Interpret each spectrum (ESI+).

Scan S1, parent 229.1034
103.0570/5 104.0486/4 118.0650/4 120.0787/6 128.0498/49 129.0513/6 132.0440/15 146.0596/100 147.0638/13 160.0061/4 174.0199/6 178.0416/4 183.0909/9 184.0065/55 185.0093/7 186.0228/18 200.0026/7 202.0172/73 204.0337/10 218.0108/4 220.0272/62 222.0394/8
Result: Reads as calcium adduct ion (CaC9H21N2S+). Elutes at 2.5 min.

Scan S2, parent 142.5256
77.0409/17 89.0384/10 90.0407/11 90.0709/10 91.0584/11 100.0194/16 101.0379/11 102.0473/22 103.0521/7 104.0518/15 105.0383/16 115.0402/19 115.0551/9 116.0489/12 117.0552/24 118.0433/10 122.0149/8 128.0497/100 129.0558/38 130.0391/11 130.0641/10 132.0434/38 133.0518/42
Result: Unknown. Elutes at 2.5 min.

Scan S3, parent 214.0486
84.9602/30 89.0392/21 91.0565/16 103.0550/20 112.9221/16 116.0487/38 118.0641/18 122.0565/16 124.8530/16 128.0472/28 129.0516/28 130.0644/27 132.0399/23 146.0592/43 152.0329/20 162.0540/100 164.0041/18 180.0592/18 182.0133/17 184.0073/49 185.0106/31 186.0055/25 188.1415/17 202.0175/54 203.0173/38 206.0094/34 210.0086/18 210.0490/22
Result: Losses from the precursor: C3H2O3 to 128.0472. Low-mass fragments fit 103.0550 C8H7+, 89.0392 C7H5+. Elutes at 2.5 min.

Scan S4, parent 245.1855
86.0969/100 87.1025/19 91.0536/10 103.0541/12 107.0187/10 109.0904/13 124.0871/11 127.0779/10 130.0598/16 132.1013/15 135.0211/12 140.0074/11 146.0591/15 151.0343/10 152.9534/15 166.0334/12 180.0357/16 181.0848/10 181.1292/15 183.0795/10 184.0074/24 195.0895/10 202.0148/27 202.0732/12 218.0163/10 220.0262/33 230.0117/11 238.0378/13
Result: Best ion formula, uncertain: C12H25N2O3+. This scan alone may not settle the call. Some main peaks are unassigned, so the spectrum may be mixed. Elutes at 2.6 min.

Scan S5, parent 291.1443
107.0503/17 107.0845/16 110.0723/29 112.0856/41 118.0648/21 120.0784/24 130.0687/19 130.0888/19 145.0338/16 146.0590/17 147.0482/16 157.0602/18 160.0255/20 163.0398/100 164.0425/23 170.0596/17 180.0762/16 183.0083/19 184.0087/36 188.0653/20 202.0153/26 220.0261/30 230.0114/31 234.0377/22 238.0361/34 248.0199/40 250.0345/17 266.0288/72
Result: Best ion formula, uncertain: C14H19N4O3+. This scan alone may not settle the call. Some main peaks are unassigned, so the spectrum may be mixed. Elutes at 2.6 min.

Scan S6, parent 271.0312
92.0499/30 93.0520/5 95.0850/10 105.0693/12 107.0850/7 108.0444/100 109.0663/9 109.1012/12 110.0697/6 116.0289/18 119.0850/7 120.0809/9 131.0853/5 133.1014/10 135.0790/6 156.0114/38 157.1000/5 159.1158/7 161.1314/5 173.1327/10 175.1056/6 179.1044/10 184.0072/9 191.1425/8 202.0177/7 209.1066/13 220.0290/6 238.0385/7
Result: Fragment formulas: 156.0114 C6H6NO2S+, 108.0444 C6H6NO+, 95.0850 C7H11+, 92.0499 C6H6N+. Likely sulfamethizole, Cc1nnc(NS(=O)(=O)c2ccc(N)cc2)s1 (C9H10N4O2S2, [M+H]+). Class: Benzene and substituted derivatives. Elutes at 2.6 min.
Possible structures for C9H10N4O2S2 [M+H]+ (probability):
  sulfamethizole, Cc1nnc(NS(=O)(=O)c2ccc(N)cc2)s1 (79%)
  Cc1nsc(NS(=O)(=O)c2ccc(N)cc2)n1 (3%)
  other (18%)

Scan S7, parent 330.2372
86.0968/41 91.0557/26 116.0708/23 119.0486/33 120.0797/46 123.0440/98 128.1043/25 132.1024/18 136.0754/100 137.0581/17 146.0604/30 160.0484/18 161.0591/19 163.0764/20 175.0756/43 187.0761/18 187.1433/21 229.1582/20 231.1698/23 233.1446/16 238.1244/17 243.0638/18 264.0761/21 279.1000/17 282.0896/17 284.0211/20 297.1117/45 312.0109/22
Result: Best ion formula, uncertain: C16H32N3O4+. This scan alone may not settle the call. Elutes at 2.6 min.

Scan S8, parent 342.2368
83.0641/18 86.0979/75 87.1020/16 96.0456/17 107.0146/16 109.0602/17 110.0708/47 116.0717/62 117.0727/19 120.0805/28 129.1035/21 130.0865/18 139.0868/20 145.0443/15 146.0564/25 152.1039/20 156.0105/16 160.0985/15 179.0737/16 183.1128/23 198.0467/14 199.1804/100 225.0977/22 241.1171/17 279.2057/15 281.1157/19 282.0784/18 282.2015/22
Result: Best ion formula, uncertain: C17H32N3O4+. This scan alone may not settle the call. Elutes at 2.7 min.
Possible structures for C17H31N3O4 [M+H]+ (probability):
  Ile-Leu-Pro, CCC(C)C(N)C(=O)NC(CC(C)C)C(=O)N1CCCC1C(=O)O (12%)
  Leu-Ile-Pro, CCC(C)C(NC(=O)C(N)CC(C)C)C(=O)N1CCCC1C(=O)O (11%)
  Ile-Ile-Pro, CCC(C)C(N)C(=O)NC(C(=O)N1CCCC1C(=O)O)C(C)CC (10%)
  Leu-Leu-Pro, CC(C)CC(N)C(=O)NC(CC(C)C)C(=O)N1CCCC1C(=O)O (10%)
  other (57%)

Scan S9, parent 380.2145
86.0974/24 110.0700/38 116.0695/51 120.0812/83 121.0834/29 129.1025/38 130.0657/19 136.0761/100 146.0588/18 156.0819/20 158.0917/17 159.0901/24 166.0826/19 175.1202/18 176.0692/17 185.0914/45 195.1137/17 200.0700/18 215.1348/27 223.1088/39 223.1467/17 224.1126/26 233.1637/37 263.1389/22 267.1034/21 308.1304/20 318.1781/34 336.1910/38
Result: Low-mass fragments fit 156.0819 C11H10N+, 130.0657 C9H8N+, 120.0812 C8H10N+, 116.0695 C5H10NO2+, 86.0974 C5H12N+. Often a marker: 130.0657 (indole methylene), 120.0812 (phenylalanine immonium), 86.0974 (leucine or isoleucine immonium); isomers are possible. Elutes at 2.7 min.

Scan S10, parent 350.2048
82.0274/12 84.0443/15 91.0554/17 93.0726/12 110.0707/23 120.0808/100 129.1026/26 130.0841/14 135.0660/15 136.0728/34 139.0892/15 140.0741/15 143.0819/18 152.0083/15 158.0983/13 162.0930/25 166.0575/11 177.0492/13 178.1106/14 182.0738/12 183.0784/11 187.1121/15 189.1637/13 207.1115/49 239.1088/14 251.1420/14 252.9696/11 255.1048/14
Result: Ion C16H29N3NaO4+, likely [M+Na]+ of C16H29N3O4; structure open. This ion alone may not settle the call. Elutes at 2.7 min.

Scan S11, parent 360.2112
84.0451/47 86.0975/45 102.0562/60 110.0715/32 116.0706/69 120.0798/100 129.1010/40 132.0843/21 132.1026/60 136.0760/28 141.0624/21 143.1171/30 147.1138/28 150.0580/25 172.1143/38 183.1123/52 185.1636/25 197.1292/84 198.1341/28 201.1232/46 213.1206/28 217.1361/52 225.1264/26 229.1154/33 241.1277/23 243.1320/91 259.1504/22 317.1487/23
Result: Fragment formulas: 243.1320 C11H19N2O4+, 197.1292 C10H17N2O2+, 132.1026 C6H14NO2+, 120.0798 C8H10N+, 116.0706 C5H10NO2+, 102.0562 C4H8NO2+. Ion C16H30N3O6+, likely [M+H]+ of C16H29N3O6; structure open. Elutes at 2.7 min.

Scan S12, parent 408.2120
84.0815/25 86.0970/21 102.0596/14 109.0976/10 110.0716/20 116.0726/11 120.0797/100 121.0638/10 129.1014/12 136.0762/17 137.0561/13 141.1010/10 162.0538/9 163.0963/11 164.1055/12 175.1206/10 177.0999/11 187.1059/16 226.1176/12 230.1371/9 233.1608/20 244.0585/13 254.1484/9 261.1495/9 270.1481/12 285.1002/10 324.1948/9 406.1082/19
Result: Ion C20H30N3O6+, likely [M+H]+ of C20H29N3O6; structure open. This scan alone may not settle the call. Elutes at 2.7 min.
Possible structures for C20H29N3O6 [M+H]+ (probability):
  Phe-Ile-Glu, CCC(C)C(NC(=O)C(N)Cc1ccccc1)C(=O)NC(CCC(=O)O)C(=O)O (15%)
  Phe-Glu-Ile, CCC(C)C(NC(=O)C(CCC(=O)O)NC(=O)C(N)Cc1ccccc1)C(=O)O (7%)
  Phe-Leu-Glu, CC(C)CC(NC(=O)C(N)Cc1ccccc1)C(=O)NC(CCC(=O)O)C(=O)O (7%)
  Ile-Phe-Glu, CCC(C)C(N)C(=O)NC(Cc1ccccc1)C(=O)NC(CCC(=O)O)C(=O)O (3%)
  other (68%)

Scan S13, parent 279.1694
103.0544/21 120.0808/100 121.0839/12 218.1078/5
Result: Peaks explained: 120.0808 C8H10N+, 103.0544 C8H7+. [M+H]+ of C15H22N2O3; a weak lead is 2-[[(2S)-2-amino-3-phenylpropanoyl]amino]hexanoic acid, CCCCC(NC(=O)C(N)Cc1ccccc1)C(=O)O or something close to it. Class: Carboxylic acids and derivatives. Elutes at 2.7 min.

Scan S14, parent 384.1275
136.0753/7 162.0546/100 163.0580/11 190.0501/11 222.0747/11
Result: Losses from the precursor: C6H10O5 to 222.0747. Fragments: 190.0501 C10H8NO3+, 162.0546 C9H8NO2+. Best ion formula, uncertain: C17H22NO9+. Elutes at 2.7 min.

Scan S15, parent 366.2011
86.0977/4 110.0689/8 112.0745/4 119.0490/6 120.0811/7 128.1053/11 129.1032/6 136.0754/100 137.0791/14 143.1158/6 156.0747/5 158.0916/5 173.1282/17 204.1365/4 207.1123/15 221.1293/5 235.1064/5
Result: Main product ions: 173.1282 C8H17N2O2+, 136.0754 C8H10NO+. Ion C18H28N3O5+, likely [M+H]+ of C18H27N3O5; structure open. Elutes at 2.7 min.
Possible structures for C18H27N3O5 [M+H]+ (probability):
  Ala-Tyr-Leu, CC(C)CC(NC(=O)C(Cc1ccc(O)cc1)NC(=O)C(C)N)C(=O)O (5%)
  Ala-Tyr-Ile, CCC(C)C(NC(=O)C(Cc1ccc(O)cc1)NC(=O)C(C)N)C(=O)O (4%)
  Tyr-Ala-Leu, CC(C)CC(NC(=O)C(C)NC(=O)C(N)Cc1ccc(O)cc1)C(=O)O (4%)
  other (87%)

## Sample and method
Species: Mus musculus
MS platform: maXis
Treatment stage: Treatment
Material: feces
Time: day of treatment: d5
Method: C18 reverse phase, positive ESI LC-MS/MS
Treatment: 2FL in drinking water
